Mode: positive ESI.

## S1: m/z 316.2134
149.0602 <1.00> C9H9O2+ loss of C7H21NO3;
102.0916 <0.49> C5H12NO+;
105.0340 <0.38> C7H5O+;
123.1173 <0.19> C9H15+ loss of C7H15NO5;
150.0639 <0.13>;
316.2136 <0.12> precursor;
115.0392 <0.09> C5H7O3+;
128.1064 <0.08> C7H14NO+ loss of C9H16O4;
84.0797 <0.06>;
81.0717 <0.04>;
106.0369 <0.03>;
103.0967 <0.03>;
250.9421 <0.02>;
232.9293 <0.02>;
98.9882 <0.02>
Assignment: Tentatively the lipid CAR 9:1;O (C16H29NO5, [M+H]+). A better scan would help confirm this. Confidence 0.62. tR 2.3 min.

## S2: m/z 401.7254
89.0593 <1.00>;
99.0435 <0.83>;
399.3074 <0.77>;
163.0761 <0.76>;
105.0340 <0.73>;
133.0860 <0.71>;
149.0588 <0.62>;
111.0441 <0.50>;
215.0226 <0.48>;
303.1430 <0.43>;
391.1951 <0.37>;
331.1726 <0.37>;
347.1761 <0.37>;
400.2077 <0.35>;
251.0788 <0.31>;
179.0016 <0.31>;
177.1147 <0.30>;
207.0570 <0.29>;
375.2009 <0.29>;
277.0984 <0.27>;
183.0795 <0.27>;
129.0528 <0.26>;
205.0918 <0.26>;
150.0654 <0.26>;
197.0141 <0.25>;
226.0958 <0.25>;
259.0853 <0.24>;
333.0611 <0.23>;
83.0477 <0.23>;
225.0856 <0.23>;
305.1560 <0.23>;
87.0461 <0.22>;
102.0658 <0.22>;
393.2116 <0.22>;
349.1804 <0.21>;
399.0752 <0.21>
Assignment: Low-mass fragments fit 133.0860 C6H13O3+, 111.0441 C6H7O2+, 102.0658 C3H8N3O+, 89.0593 C4H9O2+. Commonly read as 133.0860 (polyethylene glycol unit), 89.0593 (polyethylene glycol unit), though other structures fit. Formula: undetermined. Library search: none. tR 3.6 min.

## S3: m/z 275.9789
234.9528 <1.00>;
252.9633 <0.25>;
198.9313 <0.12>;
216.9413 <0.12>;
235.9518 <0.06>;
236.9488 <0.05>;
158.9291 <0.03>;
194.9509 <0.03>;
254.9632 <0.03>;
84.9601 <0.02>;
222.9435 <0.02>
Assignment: Likely inorganic or metal-containing ion. Confidence 0.80. tR 2.3 min.

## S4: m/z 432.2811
133.0863 <1.00> C6H13O3+;
89.0599 <0.83> C4H9O2+;
177.1125 <0.37> C8H17O4+;
415.2541 <0.17> C18H39O10+ loss of NH3;
249.0652 <0.15>;
134.0895 <0.11>;
231.0533 <0.10>;
255.0671 <0.07>;
221.1366 <0.04>;
90.0608 <0.04>;
178.1127 <0.04>;
233.0779 <0.04>;
105.0341 <0.04>;
131.0698 <0.04>;
87.0447 <0.04>;
416.2592 <0.04>;
283.1815 <0.03>;
247.0890 <0.03>;
265.1669 <0.03>;
184.0759 <0.03>;
149.0608 <0.03>;
371.2289 <0.03>;
239.1494 <0.03>;
86.0964 <0.03>;
213.0408 <0.02>;
355.1310 <0.02>;
269.1435 <0.02>;
271.0876 <0.02>
Assignment: Likely Nonaethylene glycol, OCCOCCOCCOCCOCCOCCOCCOCCOCCO (C18H38O10, [M+NH4]+). Likely class: Organooxygen compounds. Confidence 0.85. tR 3.0 min.
Ranked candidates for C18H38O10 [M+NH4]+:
Nonaethylene glycol, OCCOCCOCCOCCOCCOCCOCCOCCOCCO, p=85%
something else, p=15%

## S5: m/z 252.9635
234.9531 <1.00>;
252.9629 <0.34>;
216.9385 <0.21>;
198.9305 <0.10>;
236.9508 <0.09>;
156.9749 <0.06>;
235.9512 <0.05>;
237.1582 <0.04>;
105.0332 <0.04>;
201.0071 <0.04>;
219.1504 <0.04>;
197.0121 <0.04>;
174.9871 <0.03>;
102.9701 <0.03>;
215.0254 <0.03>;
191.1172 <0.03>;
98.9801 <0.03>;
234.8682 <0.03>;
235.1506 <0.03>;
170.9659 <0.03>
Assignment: Likely inorganic or metal-containing ion. Confidence 0.80. tR 2.5 min.

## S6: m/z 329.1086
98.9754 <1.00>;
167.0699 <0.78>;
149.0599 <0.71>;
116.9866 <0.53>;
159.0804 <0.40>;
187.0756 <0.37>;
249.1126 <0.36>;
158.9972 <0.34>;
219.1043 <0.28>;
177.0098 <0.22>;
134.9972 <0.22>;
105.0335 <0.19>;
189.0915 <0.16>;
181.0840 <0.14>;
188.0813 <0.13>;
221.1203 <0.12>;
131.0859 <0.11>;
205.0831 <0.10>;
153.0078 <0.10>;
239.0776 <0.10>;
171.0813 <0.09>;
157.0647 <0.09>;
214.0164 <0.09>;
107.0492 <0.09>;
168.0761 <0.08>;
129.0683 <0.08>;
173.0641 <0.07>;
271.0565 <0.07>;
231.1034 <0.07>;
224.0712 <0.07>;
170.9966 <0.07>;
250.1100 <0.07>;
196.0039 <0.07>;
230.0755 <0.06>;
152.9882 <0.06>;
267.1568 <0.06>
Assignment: Probably not a sample metabolite as such: calcium adduct ion, CaC18H20NONa+. Confidence 0.55. tR 3.1 min.

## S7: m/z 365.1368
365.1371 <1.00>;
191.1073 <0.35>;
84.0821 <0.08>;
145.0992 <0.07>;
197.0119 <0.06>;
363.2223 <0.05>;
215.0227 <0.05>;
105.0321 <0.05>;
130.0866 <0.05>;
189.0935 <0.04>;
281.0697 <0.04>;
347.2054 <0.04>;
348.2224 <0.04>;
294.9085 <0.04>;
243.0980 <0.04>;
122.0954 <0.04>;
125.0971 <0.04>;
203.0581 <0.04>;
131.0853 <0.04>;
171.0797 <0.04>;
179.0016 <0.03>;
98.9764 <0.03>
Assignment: Low-mass fragments fit 131.0853 C10H11+, 130.0866 C6H12NO2+. Formula: undetermined. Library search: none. tR 3.1 min.

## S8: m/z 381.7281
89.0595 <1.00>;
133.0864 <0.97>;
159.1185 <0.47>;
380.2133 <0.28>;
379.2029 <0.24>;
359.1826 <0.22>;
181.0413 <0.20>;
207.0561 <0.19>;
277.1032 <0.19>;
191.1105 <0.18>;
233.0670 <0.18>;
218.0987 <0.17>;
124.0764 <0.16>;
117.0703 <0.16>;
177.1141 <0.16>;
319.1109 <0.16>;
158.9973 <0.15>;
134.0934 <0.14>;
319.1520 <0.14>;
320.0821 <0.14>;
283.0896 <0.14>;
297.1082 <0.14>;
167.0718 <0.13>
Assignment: Low-mass fragments fit 133.0864 C6H13O3+, 124.0764 C7H10NO+, 117.0703 C9H9+, 89.0595 C4H9O2+. Commonly read as 133.0864 (polyethylene glycol unit), 89.0595 (polyethylene glycol unit), though other structures fit. Formula: undetermined. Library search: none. tR 3.6 min.

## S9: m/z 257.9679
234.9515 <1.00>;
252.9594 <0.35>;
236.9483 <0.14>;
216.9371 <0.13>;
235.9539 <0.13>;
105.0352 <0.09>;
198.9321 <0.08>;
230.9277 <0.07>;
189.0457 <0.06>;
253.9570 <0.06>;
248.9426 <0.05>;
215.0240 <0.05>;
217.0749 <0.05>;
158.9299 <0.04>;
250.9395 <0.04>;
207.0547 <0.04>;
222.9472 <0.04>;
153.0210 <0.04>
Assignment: Likely inorganic or metal-containing ion. Confidence 0.80. tR 2.9 min.

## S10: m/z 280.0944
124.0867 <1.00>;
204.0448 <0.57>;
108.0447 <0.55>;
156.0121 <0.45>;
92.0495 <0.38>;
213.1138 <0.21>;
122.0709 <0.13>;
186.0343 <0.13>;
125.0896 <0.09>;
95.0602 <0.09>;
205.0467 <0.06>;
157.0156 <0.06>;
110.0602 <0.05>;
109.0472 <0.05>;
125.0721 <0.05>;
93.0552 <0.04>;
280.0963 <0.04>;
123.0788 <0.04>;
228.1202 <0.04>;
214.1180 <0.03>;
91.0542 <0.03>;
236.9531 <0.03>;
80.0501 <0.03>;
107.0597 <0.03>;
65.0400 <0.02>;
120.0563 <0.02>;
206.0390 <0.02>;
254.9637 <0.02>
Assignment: Low-mass fragments fit 124.0867 C6H10N3+, 122.0709 C6H8N3+, 108.0447 C6H6NO+, 95.0602 C5H7N2+, 92.0495 C6H6N+. Formula: undetermined. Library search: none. tR 2.7 min.

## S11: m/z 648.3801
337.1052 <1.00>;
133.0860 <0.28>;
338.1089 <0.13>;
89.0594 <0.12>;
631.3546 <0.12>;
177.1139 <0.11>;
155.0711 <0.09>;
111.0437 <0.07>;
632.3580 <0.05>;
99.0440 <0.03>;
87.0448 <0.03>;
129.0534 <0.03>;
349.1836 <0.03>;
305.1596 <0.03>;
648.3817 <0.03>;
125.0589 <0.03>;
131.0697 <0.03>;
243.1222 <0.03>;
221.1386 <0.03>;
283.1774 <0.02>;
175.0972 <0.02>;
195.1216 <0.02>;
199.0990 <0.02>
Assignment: C28H58NO15+; most likely C28H54O15 as [M+NH4]+. No structure assigned. tR 3.3 min.

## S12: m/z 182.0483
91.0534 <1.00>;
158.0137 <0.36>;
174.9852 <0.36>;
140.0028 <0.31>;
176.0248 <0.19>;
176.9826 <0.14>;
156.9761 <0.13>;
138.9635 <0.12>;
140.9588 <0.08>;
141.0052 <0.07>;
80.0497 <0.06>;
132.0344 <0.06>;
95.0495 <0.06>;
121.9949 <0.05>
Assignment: Low-mass fragments fit 80.0497 C5H6N+. Formula: undetermined. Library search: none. tR 2.7 min.

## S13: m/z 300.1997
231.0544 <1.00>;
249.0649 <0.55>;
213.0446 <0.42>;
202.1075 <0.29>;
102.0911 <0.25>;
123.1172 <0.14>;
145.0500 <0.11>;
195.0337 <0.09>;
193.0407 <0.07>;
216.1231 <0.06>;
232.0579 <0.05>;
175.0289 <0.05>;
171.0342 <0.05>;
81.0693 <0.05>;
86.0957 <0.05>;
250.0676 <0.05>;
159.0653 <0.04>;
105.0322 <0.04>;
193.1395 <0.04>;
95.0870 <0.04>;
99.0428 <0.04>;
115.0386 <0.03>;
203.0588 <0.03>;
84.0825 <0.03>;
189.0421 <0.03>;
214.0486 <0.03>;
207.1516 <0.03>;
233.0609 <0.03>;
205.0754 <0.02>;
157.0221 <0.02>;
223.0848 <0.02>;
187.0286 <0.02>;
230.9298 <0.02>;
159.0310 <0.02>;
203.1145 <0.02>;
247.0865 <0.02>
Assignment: Low-mass fragments fit 123.1172 C9H15+. Formula: undetermined. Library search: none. tR 3.0 min.

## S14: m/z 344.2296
105.0339 <1.00> C7H5O+;
163.0758 <0.89> C10H11O2+ loss of C4H23NO6;
89.0602 <0.88> C4H9O2+;
133.0856 <0.69> C6H13O3+;
177.1123 <0.25> C8H17O4+ loss of C6H17NO4;
201.1259 <0.12>;
327.2086 <0.11>;
164.0779 <0.07>;
110.0632 <0.07>;
261.0643 <0.07>;
134.0910 <0.07>;
106.0343 <0.07>;
130.0872 <0.06>;
243.0553 <0.06>;
245.0765 <0.06>;
132.1044 <0.06>;
259.0494 <0.06>;
291.0251 <0.05>;
90.0634 <0.05>;
87.0450 <0.05> C4H7O2+
Assignment: Likely heptaethylene glycol, OCCOCCOCCOCCOCCOCCOCCO (C14H30O8, [M+NH4]+). Likely class: Organooxygen compounds. Confidence 0.88. tR 2.6 min.
Ranked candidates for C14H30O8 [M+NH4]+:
heptaethylene glycol, OCCOCCOCCOCCOCCOCCOCCO, p=88%
something else, p=12%

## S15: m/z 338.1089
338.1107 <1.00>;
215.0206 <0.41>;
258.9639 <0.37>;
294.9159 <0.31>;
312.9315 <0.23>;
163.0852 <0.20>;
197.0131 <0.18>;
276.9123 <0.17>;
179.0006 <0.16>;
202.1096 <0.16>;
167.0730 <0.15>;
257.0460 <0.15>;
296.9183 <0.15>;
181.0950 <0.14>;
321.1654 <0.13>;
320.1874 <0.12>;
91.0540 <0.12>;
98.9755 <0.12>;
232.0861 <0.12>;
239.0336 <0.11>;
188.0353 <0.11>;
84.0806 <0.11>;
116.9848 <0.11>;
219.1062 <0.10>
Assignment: Low-mass fragments fit 91.0540 C7H7+, 84.0806 C5H10N+. Commonly read as 91.0540 (benzyl or tropylium), 84.0806 (lysine or pipecolate immonium), though other structures fit. Formula: undetermined. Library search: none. tR 3.2 min.

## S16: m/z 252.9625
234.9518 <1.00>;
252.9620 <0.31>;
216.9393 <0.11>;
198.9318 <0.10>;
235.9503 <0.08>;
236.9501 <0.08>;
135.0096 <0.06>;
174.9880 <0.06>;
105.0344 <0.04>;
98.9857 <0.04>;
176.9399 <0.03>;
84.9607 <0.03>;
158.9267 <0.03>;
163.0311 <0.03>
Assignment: Likely inorganic or metal-containing ion. Confidence 0.80. tR 2.4 min.

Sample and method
Organism or sample type: Homo sapiens
Mass spectrometer: impact
Study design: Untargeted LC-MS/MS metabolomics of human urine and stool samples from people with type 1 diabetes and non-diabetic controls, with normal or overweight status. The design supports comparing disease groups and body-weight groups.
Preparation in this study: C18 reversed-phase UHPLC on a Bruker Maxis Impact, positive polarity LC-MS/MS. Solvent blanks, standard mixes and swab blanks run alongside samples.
Sample: method: C18 RP-UHPLC, positive mode, Bruker Maxis Impact; material: Stool
Data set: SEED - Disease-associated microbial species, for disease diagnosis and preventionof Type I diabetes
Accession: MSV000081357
